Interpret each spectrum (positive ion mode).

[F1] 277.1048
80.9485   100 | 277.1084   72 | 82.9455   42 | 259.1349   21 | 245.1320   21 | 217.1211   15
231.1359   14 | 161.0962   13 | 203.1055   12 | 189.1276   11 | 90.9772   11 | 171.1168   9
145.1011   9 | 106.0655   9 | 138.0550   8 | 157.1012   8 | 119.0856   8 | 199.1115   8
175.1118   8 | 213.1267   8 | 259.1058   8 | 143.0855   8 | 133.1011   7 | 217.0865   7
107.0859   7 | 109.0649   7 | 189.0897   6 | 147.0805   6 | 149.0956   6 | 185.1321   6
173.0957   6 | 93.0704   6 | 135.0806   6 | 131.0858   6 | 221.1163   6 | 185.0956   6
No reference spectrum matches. Formula: undetermined. Precursor loses C2H2O3 to 203.1055. By mass alone: 161.0962 C11H13O+, 147.0805 C10H11O+, 145.1011 C11H13+, 138.0550 C7H8NO2+, 135.0806 C9H11O+, 133.1011 C10H13+, 131.0858 C10H11+, 119.0856 C9H11+, 109.0649 C7H9O+, 107.0859 C8H11+, 106.0655 C7H8N+, 93.0704 C7H9+. Observed at 64 s.

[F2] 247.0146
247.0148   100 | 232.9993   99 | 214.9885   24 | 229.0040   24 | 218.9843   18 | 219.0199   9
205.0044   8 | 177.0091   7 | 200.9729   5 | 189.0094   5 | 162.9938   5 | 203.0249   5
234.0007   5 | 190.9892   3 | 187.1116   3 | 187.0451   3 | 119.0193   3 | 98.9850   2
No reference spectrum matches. Tentative formulas, best first: C8H9Cl2N4O+ (52% of fragment height); C7H9ClN4O2P+ (68% of fragment height). Precursor loses H2O to 229.0040, C2H4 to 218.9843, CH4O to 214.9885. Observed at 79 s.

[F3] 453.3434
453.3436   100 C24H45N4O4+ precursor | 435.3328   60 | 322.2491   31 C18H32N3O2+ | 209.1649   29 C12H21N2O+ | 114.0918   27 C6H12NO+ | 226.1914   10 C12H24N3O+
96.0814   9 C6H10N+ | 228.1591   9 | 113.1076   6 C6H13N2+ | 340.2578   5 | 227.1756   4 C12H23N2O2+ | 321.2661   3 C18H33N4O+
312.2484   3 | 78.0632   3 | 312.2775   3 | 208.1812   3 C12H22N3+ | 339.2749   2 | 362.1020   2
344.9809   2 | 146.0614   2
Composition C24H45N4O4+; not identified further. Class: Lactams. Observed at 358 s.

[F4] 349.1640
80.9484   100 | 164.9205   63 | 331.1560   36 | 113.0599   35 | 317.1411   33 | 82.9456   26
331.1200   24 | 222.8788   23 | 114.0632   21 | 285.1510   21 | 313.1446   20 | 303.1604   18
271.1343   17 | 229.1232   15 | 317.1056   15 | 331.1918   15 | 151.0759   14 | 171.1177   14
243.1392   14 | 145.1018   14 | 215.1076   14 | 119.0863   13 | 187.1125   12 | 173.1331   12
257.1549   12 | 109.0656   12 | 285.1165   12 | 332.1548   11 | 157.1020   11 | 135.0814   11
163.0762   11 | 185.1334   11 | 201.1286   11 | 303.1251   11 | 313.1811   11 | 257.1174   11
Tentative composition C19H25O6+. Observed at 65 s.

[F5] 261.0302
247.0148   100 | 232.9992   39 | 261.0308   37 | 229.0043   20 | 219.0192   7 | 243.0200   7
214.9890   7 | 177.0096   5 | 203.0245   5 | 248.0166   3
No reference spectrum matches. Tentative formulas, best first: C9H11Cl2N4O+ (70% of fragment height); C8H11ClN4O2P+ (73% of fragment height). If right, neutral C9H10Cl2N4O, [M+H]+. Under C9H11Cl2N4O+: assigned ions: 247.0148 C8H9Cl2N4O+, 243.0200 C9H9Cl2N4+, 232.9992 C7H7Cl2N4O+, 229.0043 C8H7Cl2N4+, 214.9890 C7H5Cl2N4+. Precursor loses C2H4 to 232.9992, CH4O to 229.0043. Observed at 79 s.

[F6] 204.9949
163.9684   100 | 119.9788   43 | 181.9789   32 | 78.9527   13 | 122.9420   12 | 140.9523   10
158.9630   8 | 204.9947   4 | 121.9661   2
Likely inorganic or metal-containing ion. Observed at 625 s.

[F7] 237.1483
237.1485   100 C14H21O3+ precursor | 159.1170   21 C12H15+ | 219.1380   13 C14H19O2+ | 181.0859   11 C10H13O3+ | 177.1274   9 C12H17O+ | 163.0754   8 C10H11O2+
135.0807   5 C9H11O+ | 121.0650   4 C8H9O+ | 107.0857   4 C8H11+ | 133.1015   4 C10H13+ | 137.0598   4 C8H9O2+ | 93.0703   4 C7H9+
109.0652   4 C7H9O+ | 121.1013   4 C9H13+ | 191.1434   3 C13H19O+ | 173.1322   3 C13H17+ | 177.0912   3 C11H13O2+ | 131.0855   3 C10H11+
154.9773   3 | 119.0855   3 C9H11+ | 99.0444   3 C5H7O2+ | 161.0961   3 C11H13O+ | 149.0962   3 C10H13O+ | 205.1223   3 C13H17O2+
153.0909   2 C9H13O2+ | 117.0700   2 C9H9+ | 139.0754   2 C8H11O2+ | 151.0754   2 C9H11O2+ | 145.1011   2 C11H13+ | 163.1119   2 C11H15O+
85.0290   2 C4H5O2+ | 149.1321   2 C11H17+ | 191.1062   2 | 105.0702   2 C8H9+ | 137.0963   2 C9H13O+ | 144.0933   2
C14H21O3+; most likely C14H20O3 as [M+H]+. No structure assigned. Observed at 496 s.

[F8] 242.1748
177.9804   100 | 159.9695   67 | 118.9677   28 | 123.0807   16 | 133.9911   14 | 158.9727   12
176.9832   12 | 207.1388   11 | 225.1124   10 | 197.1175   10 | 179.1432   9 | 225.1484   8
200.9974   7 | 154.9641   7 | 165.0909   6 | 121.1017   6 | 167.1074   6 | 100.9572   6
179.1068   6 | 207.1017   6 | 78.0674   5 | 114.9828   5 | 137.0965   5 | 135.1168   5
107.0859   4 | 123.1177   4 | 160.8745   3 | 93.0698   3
Composition C13H24NO3+; not identified further. A better scan would help confirm this. Much of the strong signal is not assigned to this ion. Observed at 374 s.

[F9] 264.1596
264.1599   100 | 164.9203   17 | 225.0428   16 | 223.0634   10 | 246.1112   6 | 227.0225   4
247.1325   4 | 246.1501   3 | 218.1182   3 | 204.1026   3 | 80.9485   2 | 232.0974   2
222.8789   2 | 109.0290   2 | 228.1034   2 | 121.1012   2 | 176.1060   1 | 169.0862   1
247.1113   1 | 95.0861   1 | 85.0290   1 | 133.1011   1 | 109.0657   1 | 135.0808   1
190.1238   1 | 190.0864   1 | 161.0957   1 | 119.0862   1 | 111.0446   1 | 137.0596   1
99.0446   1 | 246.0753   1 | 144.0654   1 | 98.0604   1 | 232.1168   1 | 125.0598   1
Tentative composition C15H22NO3+. This spectrum alone may not be enough to confirm it. Observed at 66 s.

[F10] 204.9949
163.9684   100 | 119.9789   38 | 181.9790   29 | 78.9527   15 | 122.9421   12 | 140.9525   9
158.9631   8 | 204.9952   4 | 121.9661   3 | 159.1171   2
Likely inorganic or metal-containing ion. Observed at 664 s.

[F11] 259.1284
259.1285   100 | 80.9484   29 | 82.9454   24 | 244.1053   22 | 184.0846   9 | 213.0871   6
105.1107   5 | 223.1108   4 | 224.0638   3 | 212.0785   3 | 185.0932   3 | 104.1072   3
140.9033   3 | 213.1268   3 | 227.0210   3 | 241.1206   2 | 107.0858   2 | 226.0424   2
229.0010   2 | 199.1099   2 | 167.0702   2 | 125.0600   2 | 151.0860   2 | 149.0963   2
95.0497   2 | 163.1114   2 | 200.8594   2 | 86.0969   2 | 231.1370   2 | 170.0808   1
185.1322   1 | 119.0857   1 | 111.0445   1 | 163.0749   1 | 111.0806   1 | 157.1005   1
Tentative composition C11H19N2O5+. A better scan would help confirm this. Observed at 67 s.

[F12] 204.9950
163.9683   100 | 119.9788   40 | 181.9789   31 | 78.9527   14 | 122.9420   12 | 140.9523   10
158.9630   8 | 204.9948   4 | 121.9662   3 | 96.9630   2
Likely inorganic or metal-containing ion. Observed at 688 s.

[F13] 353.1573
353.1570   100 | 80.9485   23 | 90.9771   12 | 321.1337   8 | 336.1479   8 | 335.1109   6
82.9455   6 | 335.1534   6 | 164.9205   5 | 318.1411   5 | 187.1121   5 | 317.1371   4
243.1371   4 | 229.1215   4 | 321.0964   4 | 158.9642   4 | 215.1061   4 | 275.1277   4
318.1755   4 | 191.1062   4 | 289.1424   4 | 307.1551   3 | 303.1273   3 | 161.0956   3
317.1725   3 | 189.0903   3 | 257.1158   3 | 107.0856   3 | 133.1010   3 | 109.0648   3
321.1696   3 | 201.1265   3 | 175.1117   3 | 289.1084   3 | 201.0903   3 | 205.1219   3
Tentative composition C16H26NaO7+. Observed at 64 s.

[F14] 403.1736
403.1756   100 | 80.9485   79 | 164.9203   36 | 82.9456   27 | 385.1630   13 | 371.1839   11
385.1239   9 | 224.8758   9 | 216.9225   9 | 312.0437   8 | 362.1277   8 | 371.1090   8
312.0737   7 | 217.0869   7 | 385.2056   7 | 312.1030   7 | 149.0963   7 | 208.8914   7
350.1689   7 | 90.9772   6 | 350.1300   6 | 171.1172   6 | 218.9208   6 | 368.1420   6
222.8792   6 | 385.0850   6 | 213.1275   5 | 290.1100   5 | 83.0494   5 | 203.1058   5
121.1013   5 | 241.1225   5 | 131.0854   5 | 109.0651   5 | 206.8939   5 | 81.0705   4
Tentative composition C20H28NaO7+. A better scan would help confirm this. Observed at 65 s.

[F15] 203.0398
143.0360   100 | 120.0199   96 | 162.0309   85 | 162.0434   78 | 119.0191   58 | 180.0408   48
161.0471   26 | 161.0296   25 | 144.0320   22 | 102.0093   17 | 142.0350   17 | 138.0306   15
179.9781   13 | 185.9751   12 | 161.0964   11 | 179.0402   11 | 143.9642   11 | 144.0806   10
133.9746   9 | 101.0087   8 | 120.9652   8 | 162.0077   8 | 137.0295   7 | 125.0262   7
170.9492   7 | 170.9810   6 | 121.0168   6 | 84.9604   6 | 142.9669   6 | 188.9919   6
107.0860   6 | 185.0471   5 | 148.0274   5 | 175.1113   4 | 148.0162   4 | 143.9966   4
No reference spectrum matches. Formula: undetermined. Precursor loses C2H2O to 161.0296. Observed at 79 s.

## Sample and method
Source given for the study: environmental samples
Acquired on: Q Exactive
Preparation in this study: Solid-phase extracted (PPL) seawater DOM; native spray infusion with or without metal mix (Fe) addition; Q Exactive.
Method: native electrospray, Q Exactive
Treatment: metal mix added
Material: surface seawater DOM (PPL extract)
Setting: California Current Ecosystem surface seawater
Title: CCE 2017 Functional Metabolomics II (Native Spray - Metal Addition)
Keywords: DOM, Native ESI, Functional Metabolomics
